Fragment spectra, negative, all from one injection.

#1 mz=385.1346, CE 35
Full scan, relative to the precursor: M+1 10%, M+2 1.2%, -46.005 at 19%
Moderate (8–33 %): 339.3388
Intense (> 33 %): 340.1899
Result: Ion formula probably C14H25O12-. This ion alone may not settle the call. Much of the strong signal is not assigned to this ion. RT 1491 s.

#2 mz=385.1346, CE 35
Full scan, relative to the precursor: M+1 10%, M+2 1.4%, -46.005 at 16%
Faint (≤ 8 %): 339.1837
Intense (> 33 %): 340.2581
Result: Ion formula probably C14H25O12-. This ion alone may not settle the call. Much of the strong signal is not assigned to this ion. RT 1305 s.

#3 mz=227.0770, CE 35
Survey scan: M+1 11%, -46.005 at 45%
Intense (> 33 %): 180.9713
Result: Ion formula C7H15O8-; adduct and structure open. This ion alone may not settle the call. Much of the strong signal is not assigned to this ion. RT 1410 s.

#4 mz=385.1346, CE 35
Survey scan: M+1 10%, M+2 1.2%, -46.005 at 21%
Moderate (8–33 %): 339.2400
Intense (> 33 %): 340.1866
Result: Ion formula probably C14H25O12-. This ion alone may not settle the call. Much of the strong signal is not assigned to this ion. RT 1493 s.

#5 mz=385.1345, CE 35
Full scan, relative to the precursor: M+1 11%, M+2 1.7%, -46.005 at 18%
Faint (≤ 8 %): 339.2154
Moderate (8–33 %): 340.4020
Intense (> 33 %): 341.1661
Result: Ion formula probably C14H25O12-. This ion alone may not settle the call. Much of the strong signal is not assigned to this ion. RT 1398 s.

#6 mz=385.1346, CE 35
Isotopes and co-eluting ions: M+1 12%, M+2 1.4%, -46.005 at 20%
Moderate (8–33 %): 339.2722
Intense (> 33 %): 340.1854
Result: Ion formula probably C14H25O12-. This ion alone may not settle the call. Much of the strong signal is not assigned to this ion. RT 1469 s.

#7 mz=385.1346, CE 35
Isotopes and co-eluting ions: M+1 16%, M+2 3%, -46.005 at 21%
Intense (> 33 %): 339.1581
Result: Ion formula probably C14H25O12-. This ion alone may not settle the call. Much of the strong signal is not assigned to this ion. RT 1438 s.

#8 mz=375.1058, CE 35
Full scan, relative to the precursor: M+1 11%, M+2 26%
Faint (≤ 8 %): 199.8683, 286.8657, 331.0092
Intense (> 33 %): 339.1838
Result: Ion formula probably C13H24ClO10-. This ion alone may not settle the call. Much of the strong signal is not assigned to this ion. RT 1400 s.

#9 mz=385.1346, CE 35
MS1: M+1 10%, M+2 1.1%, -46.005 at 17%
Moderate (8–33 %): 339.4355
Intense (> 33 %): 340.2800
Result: Ion formula probably C14H25O12-. This ion alone may not settle the call. Much of the strong signal is not assigned to this ion. RT 1489 s.

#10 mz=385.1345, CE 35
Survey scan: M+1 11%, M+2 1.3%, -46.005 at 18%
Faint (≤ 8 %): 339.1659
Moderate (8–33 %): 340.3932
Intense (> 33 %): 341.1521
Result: Ion formula probably C14H25O12-. This ion alone may not settle the call. Much of the strong signal is not assigned to this ion. RT 1405 s.

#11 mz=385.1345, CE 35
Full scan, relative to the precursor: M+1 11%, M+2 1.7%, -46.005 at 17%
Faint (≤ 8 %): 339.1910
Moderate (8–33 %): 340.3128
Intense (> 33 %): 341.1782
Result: Ion formula probably C14H25O12-. This ion alone may not settle the call. Much of the strong signal is not assigned to this ion. RT 1393 s.

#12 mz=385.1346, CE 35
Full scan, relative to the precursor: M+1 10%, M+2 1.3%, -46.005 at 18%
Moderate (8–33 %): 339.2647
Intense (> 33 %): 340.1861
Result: Ion formula probably C14H25O12-. This ion alone may not settle the call. Much of the strong signal is not assigned to this ion. RT 1301 s.

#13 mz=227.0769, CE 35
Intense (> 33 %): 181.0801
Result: Ion formula probably C7H15O8-. This ion alone may not settle the call. Much of the strong signal is not assigned to this ion. The spectrum may be mixed. RT 1447 s.

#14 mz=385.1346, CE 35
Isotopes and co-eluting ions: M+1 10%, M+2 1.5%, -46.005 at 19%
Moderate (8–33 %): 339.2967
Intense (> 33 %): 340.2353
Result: Ion formula probably C14H25O12-. This ion alone may not settle the call. Much of the strong signal is not assigned to this ion. RT 1485 s.

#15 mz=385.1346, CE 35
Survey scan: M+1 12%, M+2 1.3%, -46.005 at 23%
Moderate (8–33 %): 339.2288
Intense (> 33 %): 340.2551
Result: Ion formula probably C14H25O12-. This ion alone may not settle the call. Much of the strong signal is not assigned to this ion. RT 1483 s.

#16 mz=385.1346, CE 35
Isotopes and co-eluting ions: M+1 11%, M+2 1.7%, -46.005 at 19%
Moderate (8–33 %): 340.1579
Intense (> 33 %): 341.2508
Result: Ion formula probably C14H25O12-. This ion alone may not settle the call. Much of the strong signal is not assigned to this ion. RT 1415 s.

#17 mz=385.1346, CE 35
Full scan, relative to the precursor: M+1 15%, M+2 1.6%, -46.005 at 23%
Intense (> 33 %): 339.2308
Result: Ion formula probably C14H25O12-. Much of the strong signal is not assigned to this ion. RT 1446 s.

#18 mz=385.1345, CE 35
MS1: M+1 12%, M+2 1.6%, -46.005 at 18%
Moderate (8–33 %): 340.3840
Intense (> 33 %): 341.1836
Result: Ion formula probably C14H25O12-. This ion alone may not settle the call. Much of the strong signal is not assigned to this ion. RT 1412 s.

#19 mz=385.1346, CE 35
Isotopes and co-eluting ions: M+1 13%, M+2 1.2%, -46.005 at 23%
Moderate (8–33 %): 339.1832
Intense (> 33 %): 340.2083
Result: Ion formula probably C14H25O12-. This ion alone may not settle the call. Much of the strong signal is not assigned to this ion. RT 1471 s.

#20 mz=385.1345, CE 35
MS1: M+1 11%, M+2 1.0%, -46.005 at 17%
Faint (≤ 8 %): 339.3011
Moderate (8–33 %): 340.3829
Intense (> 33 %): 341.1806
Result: Ion formula probably C14H25O12-. This ion alone may not settle the call. Much of the strong signal is not assigned to this ion. RT 1395 s.

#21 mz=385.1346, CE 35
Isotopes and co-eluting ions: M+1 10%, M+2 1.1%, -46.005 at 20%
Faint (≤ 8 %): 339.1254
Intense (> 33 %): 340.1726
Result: Ion formula probably C14H25O12-. This ion alone may not settle the call. Much of the strong signal is not assigned to this ion. RT 1486 s.

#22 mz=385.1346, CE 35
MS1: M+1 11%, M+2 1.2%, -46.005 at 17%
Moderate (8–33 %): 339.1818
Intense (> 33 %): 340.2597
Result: Ion formula probably C14H25O12-. This ion alone may not settle the call. Much of the strong signal is not assigned to this ion. RT 1298 s.

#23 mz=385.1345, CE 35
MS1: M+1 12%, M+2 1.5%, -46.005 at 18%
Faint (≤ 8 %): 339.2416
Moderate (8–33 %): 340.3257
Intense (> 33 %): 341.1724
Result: Ion formula probably C14H25O12-. This ion alone may not settle the call. Much of the strong signal is not assigned to this ion. RT 1407 s.

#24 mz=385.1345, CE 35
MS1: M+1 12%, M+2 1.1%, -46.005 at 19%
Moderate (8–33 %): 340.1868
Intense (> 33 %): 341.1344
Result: Ion formula probably C14H25O12-. This ion alone may not settle the call. Much of the strong signal is not assigned to this ion. RT 1410 s.

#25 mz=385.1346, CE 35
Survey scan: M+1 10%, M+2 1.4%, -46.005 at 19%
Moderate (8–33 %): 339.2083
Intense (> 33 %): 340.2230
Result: Ion formula probably C14H25O12-. This ion alone may not settle the call. Much of the strong signal is not assigned to this ion. RT 1488 s.

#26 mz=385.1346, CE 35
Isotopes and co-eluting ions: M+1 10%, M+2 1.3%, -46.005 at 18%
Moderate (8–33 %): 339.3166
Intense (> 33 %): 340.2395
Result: Ion formula probably C14H25O12-. This ion alone may not settle the call. Much of the strong signal is not assigned to this ion. RT 1307 s.

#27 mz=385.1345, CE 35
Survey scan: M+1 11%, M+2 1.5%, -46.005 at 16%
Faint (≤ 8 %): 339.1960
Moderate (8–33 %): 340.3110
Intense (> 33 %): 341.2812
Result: Ion formula probably C14H25O12-. This ion alone may not settle the call. Much of the strong signal is not assigned to this ion. RT 1400 s.

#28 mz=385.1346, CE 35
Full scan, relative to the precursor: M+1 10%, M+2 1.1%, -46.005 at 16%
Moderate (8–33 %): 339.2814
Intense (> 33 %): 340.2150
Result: Ion formula probably C14H25O12-. This ion alone may not settle the call. Much of the strong signal is not assigned to this ion. RT 1303 s.

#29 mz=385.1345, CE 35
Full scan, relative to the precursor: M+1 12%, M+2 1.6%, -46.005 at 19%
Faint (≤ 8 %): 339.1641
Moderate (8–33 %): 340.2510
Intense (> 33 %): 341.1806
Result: Ion formula probably C14H25O12-. This ion alone may not settle the call. Much of the strong signal is not assigned to this ion. RT 1402 s.

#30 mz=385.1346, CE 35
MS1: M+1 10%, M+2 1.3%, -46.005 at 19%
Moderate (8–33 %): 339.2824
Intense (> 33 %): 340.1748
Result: Ion formula probably C14H25O12-. This ion alone may not settle the call. Much of the strong signal is not assigned to this ion. RT 1300 s.

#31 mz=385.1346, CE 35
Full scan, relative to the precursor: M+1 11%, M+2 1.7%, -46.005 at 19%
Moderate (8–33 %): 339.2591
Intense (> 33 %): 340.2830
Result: Ion formula probably C14H25O12-. This ion alone may not settle the call. Much of the strong signal is not assigned to this ion. RT 1414 s.

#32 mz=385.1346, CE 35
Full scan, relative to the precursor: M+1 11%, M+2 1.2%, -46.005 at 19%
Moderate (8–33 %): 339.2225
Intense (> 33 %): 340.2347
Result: Ion formula probably C14H25O12-. This ion alone may not settle the call. Much of the strong signal is not assigned to this ion. RT 1495 s.

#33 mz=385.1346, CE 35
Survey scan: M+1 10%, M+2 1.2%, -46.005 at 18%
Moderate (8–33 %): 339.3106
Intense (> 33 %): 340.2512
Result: Ion formula probably C14H25O12-. This ion alone may not settle the call. Much of the strong signal is not assigned to this ion. RT 1296 s.

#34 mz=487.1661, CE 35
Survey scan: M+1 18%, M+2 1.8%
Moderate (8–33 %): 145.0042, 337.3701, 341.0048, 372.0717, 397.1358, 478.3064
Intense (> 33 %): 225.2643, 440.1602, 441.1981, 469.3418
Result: Ion formula probably C18H31O15-. Much of the strong signal is not assigned to this ion. RT 1417 s.

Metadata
Listed for the study as a whole: Petroselinum crispum, blank sample
Acquired on: LTQ-FT (Thermo Fisher Scientific)
This injection: treatment: cultivation shelf grown; organism: Petroselinum crispum; cultivar: Paramount; tissue: root
Study: LC-MS analysis of parsley
